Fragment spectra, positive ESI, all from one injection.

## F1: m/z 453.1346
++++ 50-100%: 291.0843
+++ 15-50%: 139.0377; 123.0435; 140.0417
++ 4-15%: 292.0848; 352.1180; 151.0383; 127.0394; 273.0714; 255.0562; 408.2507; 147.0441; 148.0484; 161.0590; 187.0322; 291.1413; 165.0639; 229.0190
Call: C21H25O11+; most likely C21H24O11 as [M+H]+. No structure assigned. Retention 77 s.
Possible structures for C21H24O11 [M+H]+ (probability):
- Catechin 7-O-glucopyranoside, OCC1OC(Oc2cc(O)c3c(c2)OC(c2ccc(O)c(O)c2)C(O)C3)C(O)C(O)C1O (18%)
- Catechin 3-O-glucose, OCC1OC(OC2Cc3c(O)cc(O)cc3OC2c2ccc(O)c(O)c2)C(O)C(O)C1O (14%)
- Catechin-5-O-glucoside, OCC1OC(Oc2cc(O)cc3c2CC(O)C(c2ccc(O)c(O)c2)O3)C(O)C(O)C1O (12%)
- Catechin 3'-glucoside, OCC1OC(Oc2cc(C3Oc4cc(O)cc(O)c4CC3O)ccc2O)C(O)C(O)C1O (4%)
- OCC1OC(CO)(OC2Cc3c(O)cc(O)cc3OC2c2ccc(O)c(O)c2)C(O)C1O (4%)
- something else (48%)
Annotated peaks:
- 291.0843 = C15H15O6+
- 273.0714 = C15H13O5+
- 229.0190 = C5H9O10+
- 161.0590 = C10H9O2+
- 151.0383 = C8H7O3+
- 147.0441 = C9H7O2+
- 139.0377 = C7H7O3+
- 127.0394 = C6H7O3+
- 123.0435 = C7H7O2+

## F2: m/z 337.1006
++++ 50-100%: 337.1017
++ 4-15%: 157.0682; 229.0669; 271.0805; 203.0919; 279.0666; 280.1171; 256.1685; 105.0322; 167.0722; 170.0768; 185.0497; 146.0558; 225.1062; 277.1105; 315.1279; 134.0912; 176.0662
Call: Ion formula probably C18H18NaO5+. Another ion of the same compound would help confirm this. Retention 140 s.

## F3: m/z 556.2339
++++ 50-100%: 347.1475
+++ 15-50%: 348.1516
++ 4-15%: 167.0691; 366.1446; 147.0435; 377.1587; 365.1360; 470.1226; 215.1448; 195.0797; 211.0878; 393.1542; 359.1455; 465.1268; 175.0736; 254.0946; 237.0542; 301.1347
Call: Ion formula probably C26H38NO12+. Retention 147 s.
Annotated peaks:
- 470.1226 = C20H24NO12+ loss of C6H14
- 393.1542 = C20H25O8+
- 377.1587 = C20H25O7+
- 359.1455 = C20H23O6+
- 347.1475 = C19H23O6+
- 254.0946 = C19H12N+
- 237.0542 = C15H9O3+
- 195.0797 = C14H11O+
- 175.0736 = C11H11O2+
- 167.0691 = C9H11O3+
- 147.0435 = C9H7O2+

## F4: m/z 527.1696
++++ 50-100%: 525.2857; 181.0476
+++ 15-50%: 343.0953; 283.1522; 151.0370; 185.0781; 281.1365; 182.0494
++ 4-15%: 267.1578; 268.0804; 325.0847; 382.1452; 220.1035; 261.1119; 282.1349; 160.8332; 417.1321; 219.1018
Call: C24H31O13+; most likely C24H30O13 as [M+H]+. No structure assigned. This scan alone may not settle the call. Retention 164 s.
Possible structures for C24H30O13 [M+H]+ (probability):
- COc1cc(C(=O)OCC2OC(Oc3cc(OC)c(OC)c(OC)c3)C(O)C(O)C2O)cc(OC)c1O (15%)
- COc1cc(OC)c(OC2OC(COC(=O)c3cc(OC)c(O)c(OC)c3)C(O)C(O)C2O)c(OC)c1 (in silico) (3%)
- something else (82%)
Annotated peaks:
- 417.1321 = C18H25O11+
- 283.1522 = C15H23O5+
- 281.1365 = C15H21O5+
- 267.1578 = C15H23O4+
- 261.1119 = C15H17O4+
- 219.1018 = C13H15O3+
- 185.0781 = C9H13O4+
- 181.0476 = C9H9O4+
- 151.0370 = C8H7O3+

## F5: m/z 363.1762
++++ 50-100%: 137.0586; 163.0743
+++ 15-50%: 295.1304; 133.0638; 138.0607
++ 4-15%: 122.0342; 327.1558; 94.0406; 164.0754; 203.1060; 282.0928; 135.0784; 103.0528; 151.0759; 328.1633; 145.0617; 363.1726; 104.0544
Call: Ion formula probably C20H27O6+. This scan alone may not settle the call. Retention 175 s.
Possible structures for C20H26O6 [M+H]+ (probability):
- Secoisolariciresinol, COc1cc(CC(CO)C(CO)Cc2ccc(O)c(OC)c2)ccc1O (23%)
- COc1cc(CC(CO)C(CO)Cc2ccc(O)c(CO)c2)ccc1O (5%)
- Tetrahydrodehydrodiconiferyl alcohol, COc1cc(CC(CO)c2cc(CCCO)cc(OC)c2O)ccc1O (5%)
- something else (67%)
Annotated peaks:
- 327.1558 = C20H23O4+ loss of 2 H2O
- 295.1304 = C19H19O3+ loss of CH8O3
- 203.1060 = C13H15O2+
- 163.0743 = C10H11O2+
- 151.0759 = C9H11O2+
- 137.0586 = C8H9O2+
- 135.0784 = C9H11O+
- 133.0638 = C9H9O+
- 103.0528 = C8H7+

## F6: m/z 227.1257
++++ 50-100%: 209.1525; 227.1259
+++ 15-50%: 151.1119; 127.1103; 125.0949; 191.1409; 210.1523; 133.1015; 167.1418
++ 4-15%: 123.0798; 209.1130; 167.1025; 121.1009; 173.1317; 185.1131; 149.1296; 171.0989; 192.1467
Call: Ion formula probably C12H19O4+. Possibly formed in the source. Retention 178 s.

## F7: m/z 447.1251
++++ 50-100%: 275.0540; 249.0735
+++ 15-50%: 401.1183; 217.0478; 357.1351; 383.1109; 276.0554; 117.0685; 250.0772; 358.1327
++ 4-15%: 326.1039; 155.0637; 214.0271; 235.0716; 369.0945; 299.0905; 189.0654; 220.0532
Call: C22H23O10+; most likely C22H22O10 as [M+H]+. No structure assigned. This scan alone may not settle the call. Retention 200 s.
Annotated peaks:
- 401.1183 = C21H21O8+ loss of CH2O2
- 383.1109 = C21H19O7+ loss of CH2O2 + H2O
- 369.0945 = C20H17O7+ loss of C2H6O3
- 357.1351 = C20H21O6+ loss of C2H2O4
- 299.0905 = C17H15O5+
- 275.0540 = C14H11O6+
- 249.0735 = C13H13O5+
- 235.0716 = C16H11O2+
- 217.0478 = C12H9O4+
- 117.0685 = C9H9+

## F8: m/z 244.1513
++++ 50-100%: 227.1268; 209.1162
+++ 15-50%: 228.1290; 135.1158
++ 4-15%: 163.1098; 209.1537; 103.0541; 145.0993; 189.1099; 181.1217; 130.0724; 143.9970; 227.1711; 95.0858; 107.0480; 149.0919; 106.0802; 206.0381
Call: Ion formula probably C12H22NO4+. This scan alone may not settle the call. Retention 217 s.
Annotated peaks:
- 227.1268 = C12H19O4+ loss of NH3
- 209.1162 = C12H17O3+ loss of H2O + NH3
- 189.1099 = C9H17O4+ loss of C3H5N
- 181.1217 = C11H17O2+ loss of CH5NO2
- 163.1098 = C11H15O+ loss of CH7NO3
- 145.0993 = C11H13+ loss of CH9NO4
- 135.1158 = C10H15+
- 107.0480 = C7H7O+
- 103.0541 = C8H7+
- 95.0858 = C7H11+

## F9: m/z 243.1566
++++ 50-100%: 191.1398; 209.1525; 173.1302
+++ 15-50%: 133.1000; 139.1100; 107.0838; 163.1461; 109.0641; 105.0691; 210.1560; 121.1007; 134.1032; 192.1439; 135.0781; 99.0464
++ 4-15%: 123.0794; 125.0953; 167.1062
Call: C13H23O4+; most likely C13H22O4 as [M+H]+. No structure assigned. Retention 219 s.

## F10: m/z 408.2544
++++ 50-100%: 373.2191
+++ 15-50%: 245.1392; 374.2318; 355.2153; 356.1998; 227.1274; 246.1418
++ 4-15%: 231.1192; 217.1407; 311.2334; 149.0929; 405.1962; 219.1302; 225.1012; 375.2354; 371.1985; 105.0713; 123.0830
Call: Ion formula probably C20H36F2NO5+. Retention 233 s.
Annotated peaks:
- 374.2318 = C19H33FNO5+ loss of CH3F
- 373.2191 = C20H31F2O4+ loss of H2O + NH3
- 356.1998 = C19H28F2NO3+ loss of CH8O2
- 311.2334 = C19H32FO2+ loss of CH4FNO3
- 245.1392 = C12H21O5+
- 105.0713 = C5H10FO+

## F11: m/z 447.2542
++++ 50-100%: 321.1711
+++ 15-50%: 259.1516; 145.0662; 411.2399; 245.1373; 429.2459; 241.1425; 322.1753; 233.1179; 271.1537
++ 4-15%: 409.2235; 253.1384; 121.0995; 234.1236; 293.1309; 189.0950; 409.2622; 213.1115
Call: Ion formula probably C22H39O9+. This scan alone may not settle the call. Retention 268 s.
Annotated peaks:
- 429.2459 = C22H37O8+ loss of H2O
- 411.2399 = C22H35O7+ loss of 2 H2O
- 271.1537 = C14H23O5+
- 259.1516 = C13H23O5+
- 245.1373 = C12H21O5+
- 241.1425 = C13H21O4+
- 233.1179 = C14H17O3+
- 213.1115 = C11H17O4+
- 121.0995 = C9H13+

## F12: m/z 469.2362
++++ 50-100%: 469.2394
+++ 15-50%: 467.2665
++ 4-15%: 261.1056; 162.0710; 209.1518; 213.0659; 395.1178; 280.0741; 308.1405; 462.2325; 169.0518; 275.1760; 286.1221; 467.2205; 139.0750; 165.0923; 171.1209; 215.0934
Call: Ion formula probably C22H38NaO9+. Another ion of the same compound would help confirm this. Retention 272 s.

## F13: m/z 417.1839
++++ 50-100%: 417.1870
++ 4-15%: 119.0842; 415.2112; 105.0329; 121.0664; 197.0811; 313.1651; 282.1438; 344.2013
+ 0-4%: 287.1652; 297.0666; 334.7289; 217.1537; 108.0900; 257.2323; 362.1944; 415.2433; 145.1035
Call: Ion formula probably C21H30NaO7+. This scan alone may not settle the call. Retention 314 s.

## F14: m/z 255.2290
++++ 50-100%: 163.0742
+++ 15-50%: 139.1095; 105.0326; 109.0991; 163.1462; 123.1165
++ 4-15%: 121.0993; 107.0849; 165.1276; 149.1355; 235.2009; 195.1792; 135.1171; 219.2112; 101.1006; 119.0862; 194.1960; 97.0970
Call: Ion formula probably C16H31O2+. This scan alone may not settle the call. Some main peaks are unassigned, so the spectrum may be mixed. Retention 337 s.

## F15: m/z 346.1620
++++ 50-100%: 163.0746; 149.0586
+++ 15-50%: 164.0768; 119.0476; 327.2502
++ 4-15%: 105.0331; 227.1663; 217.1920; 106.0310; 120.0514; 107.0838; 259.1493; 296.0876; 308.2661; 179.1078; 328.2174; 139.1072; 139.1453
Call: Ion formula probably C19H24NO5+. This scan alone may not settle the call. Retention 342 s.
Annotated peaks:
- 163.0746 = C10H11O2+
- 149.0586 = C9H9O2+
- 119.0476 = C8H7O+
- 107.0838 = C8H11+
- 105.0331 = C7H5O+

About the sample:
Organism or sample type: Homo sapiens
Acquired on: maXis
Study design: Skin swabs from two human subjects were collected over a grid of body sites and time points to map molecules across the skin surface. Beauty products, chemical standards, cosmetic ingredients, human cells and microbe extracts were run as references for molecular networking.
Sample: material: skin swab
Project: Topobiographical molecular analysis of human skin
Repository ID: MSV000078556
